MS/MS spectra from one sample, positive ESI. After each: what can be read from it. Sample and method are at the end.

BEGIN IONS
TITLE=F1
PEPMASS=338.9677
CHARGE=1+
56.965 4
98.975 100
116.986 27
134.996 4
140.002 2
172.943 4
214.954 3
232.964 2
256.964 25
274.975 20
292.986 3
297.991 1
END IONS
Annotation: Reads as inorganic or metal-containing ion. (p = 0.80). Retention time: 10.5 min. CE 35.

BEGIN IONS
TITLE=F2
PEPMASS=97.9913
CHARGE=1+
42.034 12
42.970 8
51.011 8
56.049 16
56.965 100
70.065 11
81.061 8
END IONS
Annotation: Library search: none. No formula scored well. Retention time: 10.5 min. CE 35.

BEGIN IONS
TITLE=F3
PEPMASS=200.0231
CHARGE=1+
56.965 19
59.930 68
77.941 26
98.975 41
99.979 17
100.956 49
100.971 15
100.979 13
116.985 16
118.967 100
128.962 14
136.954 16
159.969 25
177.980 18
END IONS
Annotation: Reads as inorganic or metal-containing ion. (p = 0.80). Retention time: 10.5 min. CE 35.

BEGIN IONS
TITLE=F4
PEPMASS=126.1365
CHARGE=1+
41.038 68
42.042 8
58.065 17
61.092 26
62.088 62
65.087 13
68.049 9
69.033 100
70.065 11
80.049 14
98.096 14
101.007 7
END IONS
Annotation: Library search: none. No formula scored well. Retention time: 10.5 min. CE 35.

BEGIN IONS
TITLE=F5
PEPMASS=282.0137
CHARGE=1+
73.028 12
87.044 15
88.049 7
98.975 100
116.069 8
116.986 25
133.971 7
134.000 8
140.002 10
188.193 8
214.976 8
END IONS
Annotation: Reads as inorganic or metal-containing ion. (p = 0.80). Retention time: 10.5 min. CE 35.

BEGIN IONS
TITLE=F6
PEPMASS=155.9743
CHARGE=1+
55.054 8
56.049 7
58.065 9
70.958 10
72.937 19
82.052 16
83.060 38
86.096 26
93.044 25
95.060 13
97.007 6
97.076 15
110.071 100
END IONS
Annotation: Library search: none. No formula scored well. Retention time: 10.5 min. CE 35.

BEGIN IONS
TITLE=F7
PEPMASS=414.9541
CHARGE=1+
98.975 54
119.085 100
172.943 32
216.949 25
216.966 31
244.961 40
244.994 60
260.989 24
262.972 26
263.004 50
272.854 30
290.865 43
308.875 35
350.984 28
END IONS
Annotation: Reads as inorganic or metal-containing ion. (p = 0.80). Retention time: 10.5 min. CE 35.

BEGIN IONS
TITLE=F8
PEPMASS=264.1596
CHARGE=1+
55.047 5
59.060 5
70.065 12 C4H8N+
88.075 63 C4H10NO+
89.079 25
98.975 5
109.064 6 C7H9O+
121.064 28 C8H9O+
122.068 20
128.106 27 C7H14NO+
129.110 17
149.096 59 C10H13O+
150.099 100
254.107 5
END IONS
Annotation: Ion C15H22NO3+, likely [M+H]+ of C15H21NO3; structure open. (p = 0.95). Retention time: 10.5 min. CE 35.
Possible structures for C15H21NO3 [M+H]+ (probability): 1-(4-methoxyphenyl)-2-methyl-2-morpholin-4-ylpropan-1-one, COc1ccc(C(=O)C(C)(C)N2CCOCC2)cc1: 0.27; 1-(3-methoxyphenyl)-2-methyl-2-morpholin-4-ylpropan-1-one, COc1cccc(C(=O)C(C)(C)N2CCOCC2)c1: 0.05; 2-(4-methoxyphenyl)-2-methyl-1-morpholin-4-ylpropan-1-one, COc1ccc(C(C)(C)C(=O)N2CCOCC2)cc1: 0.04; not listed: 0.64

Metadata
Species: Homo sapiens
Mass spectrometer: Thermo Orbitrap Fusion Lumos Tribrid
Study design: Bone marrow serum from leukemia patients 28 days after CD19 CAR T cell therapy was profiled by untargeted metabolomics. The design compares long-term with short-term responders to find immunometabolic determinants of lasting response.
Treatment: CD19 CAR T cell therapy
Method: HILIC positive
Material: bone marrow serum
Clinical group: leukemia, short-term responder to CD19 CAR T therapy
Time: day 28 after CAR T infusion
Project: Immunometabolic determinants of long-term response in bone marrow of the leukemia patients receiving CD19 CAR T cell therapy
